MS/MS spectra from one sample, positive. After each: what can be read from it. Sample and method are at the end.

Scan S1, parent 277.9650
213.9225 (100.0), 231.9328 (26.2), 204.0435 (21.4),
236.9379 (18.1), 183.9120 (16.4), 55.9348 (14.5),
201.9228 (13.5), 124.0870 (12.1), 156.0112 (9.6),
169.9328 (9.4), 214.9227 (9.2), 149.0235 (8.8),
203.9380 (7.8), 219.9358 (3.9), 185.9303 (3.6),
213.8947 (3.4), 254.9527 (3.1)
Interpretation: Reads as inorganic or metal-containing ion. Confidence 0.80. It comes off at 3.6 min.

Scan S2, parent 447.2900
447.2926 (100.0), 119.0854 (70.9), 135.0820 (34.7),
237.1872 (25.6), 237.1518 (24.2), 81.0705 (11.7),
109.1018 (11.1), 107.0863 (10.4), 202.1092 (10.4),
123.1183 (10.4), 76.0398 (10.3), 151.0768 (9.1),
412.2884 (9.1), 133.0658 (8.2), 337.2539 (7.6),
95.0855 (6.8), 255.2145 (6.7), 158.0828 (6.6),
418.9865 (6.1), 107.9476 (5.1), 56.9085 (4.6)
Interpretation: Best ion formula, uncertain: C21H44NaO8+. Another ion of the same compound would help confirm this. It comes off at 3.7 min.

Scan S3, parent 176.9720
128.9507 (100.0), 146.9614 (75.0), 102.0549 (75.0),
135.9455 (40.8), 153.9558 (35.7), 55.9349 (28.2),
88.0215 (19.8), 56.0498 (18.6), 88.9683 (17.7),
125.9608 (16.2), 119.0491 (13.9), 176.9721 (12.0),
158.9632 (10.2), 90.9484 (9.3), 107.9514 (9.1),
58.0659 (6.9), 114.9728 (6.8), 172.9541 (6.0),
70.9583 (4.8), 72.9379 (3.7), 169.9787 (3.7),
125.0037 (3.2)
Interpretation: Reads as inorganic or metal-containing ion. Confidence 0.80. It comes off at 3.7 min.

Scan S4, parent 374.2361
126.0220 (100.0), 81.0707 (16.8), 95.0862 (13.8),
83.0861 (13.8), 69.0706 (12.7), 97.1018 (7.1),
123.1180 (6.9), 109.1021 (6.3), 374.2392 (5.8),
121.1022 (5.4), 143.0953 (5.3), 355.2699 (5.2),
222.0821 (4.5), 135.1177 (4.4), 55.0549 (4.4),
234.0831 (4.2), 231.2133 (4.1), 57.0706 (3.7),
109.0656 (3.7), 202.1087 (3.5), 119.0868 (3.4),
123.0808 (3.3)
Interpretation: Best ion formula, uncertain: C15H36NO9+. This spectrum alone may not be enough to confirm it. Much of the strong signal is not assigned to this ion. It comes off at 3.7 min.

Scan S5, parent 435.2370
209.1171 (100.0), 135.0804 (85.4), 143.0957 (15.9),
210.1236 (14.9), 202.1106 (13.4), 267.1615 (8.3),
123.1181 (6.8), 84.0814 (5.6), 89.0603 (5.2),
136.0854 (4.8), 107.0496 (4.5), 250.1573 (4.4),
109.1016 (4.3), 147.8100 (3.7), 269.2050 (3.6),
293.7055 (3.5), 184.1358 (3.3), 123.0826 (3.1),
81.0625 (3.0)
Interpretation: Tentatively CC(O)COCC(O)COc1ccc(C(C)(C)c2ccc(OCC(O)CO)cc2)cc1 or a related isomer (C24H34O7, [M+H]+). Likely class: Benzene and substituted derivatives. Confidence 0.52. It comes off at 3.7 min.
Peaks: 107.0496 = C7H7O+; 109.1016 = C8H13+; 135.0804 = C9H11O+; 209.1171 = C12H17O3+; 210.1236 = C12H18O3+•
Structure candidates for C24H34O7 [M+H]+, most likely first: CC(O)COCC(O)COc1ccc(C(C)(C)c2ccc(OCC(O)CO)cc2)cc1 (0.26); CC(C)(c1ccc(OCCOCCOCCO)cc1)c1ccc(OCC(O)CO)cc1 (in silico) (0.07); something else (0.67)

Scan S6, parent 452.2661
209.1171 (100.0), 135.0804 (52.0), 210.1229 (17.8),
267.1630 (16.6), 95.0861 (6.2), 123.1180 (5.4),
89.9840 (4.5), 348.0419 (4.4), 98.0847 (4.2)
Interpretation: Tentatively CC(O)COCC(O)COc1ccc(C(C)(C)c2ccc(OCC(O)CO)cc2)cc1 or a related isomer (C24H34O7, [M+NH4]+). Confidence 0.51. It comes off at 3.7 min.
Peaks: 95.0861 = C7H11+; 135.0804 = C9H11O+; 209.1171 = C12H17O3+
Structure candidates for C24H34O7 [M+NH4]+, most likely first: CC(O)COCC(O)COc1ccc(C(C)(C)c2ccc(OCC(O)CO)cc2)cc1 (0.22); CC(C)(c1ccc(OCC(O)CO)cc1)c1ccc(OCC(O)COCCCO)cc1 (in silico) (0.07); something else (0.71)

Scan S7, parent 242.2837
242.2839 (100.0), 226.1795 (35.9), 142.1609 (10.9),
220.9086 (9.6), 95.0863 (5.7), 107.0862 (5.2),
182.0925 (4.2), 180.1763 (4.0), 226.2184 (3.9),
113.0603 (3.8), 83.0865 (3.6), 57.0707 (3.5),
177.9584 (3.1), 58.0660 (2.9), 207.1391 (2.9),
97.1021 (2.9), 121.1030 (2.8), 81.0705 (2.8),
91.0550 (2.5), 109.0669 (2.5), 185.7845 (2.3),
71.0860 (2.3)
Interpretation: Best ion formula, uncertain: C16H36N+. This scan alone may not settle the call. It comes off at 3.7 min.

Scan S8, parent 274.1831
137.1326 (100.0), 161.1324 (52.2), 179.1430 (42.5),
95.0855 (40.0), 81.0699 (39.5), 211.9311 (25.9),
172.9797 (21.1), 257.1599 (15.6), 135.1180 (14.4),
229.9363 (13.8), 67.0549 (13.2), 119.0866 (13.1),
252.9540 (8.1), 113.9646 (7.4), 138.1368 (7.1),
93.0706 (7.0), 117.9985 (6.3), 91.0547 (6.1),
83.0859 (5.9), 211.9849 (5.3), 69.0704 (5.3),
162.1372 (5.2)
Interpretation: Best ion formula, uncertain: C14H28NO2S+. Confidence 0.65. It comes off at 3.7 min.
Peaks: 67.0549 = C5H7+; 69.0704 = C5H9+; 81.0699 = C6H9+ (C8H19NO2S lost); 83.0859 = C6H11+ (C8H17NO2S lost); 91.0547 = C7H7+ (C7H21NO2S lost); 93.0706 = C7H9+ (C7H19NO2S lost); 95.0855 = C7H11+ (C7H17NO2S lost); 137.1326 = C10H17+ (C4H11NO2S lost); 161.1324 = C12H17+ (C2H11NO2S lost); 179.1430 = C12H19O+ (C2H9NOS lost)

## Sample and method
Organism: Homo sapiens
Acquired on: Q Exactive
Preparation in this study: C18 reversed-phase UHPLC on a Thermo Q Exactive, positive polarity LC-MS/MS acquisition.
Material: blood plasma
Method: C18 RP-UHPLC, positive mode, Q Exactive
Title: ONR HumanStudy
